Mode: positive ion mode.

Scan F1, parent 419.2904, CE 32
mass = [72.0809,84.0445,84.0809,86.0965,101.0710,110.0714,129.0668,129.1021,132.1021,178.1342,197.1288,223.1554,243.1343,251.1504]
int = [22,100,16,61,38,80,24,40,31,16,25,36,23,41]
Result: Best ion formula, uncertain: C24H39N2O4+. It comes off at 331 s.
Fragment ions: 243.1343 C11H19N2O4+; 197.1288 C10H17N2O2+; 132.1021 C6H14NO2+; 129.1021 C6H13N2O+; 129.0668 C5H9N2O2+; 101.0710 C4H9N2O+; 86.0965 C5H12N+; 84.0809 C5H10N+; 84.0445 C4H6NO+; 72.0809 C4H10N+

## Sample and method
Species: Homo sapiens
Instrument: Thermo Q Exactive HF-X Orbitrap
Study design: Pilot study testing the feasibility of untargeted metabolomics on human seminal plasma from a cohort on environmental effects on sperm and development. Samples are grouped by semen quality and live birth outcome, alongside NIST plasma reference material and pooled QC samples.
Clinical group: normal semen quality
Material: seminal plasma
Birth outcome: Not-live birth
Run details: seminal quality: NSQ
Study: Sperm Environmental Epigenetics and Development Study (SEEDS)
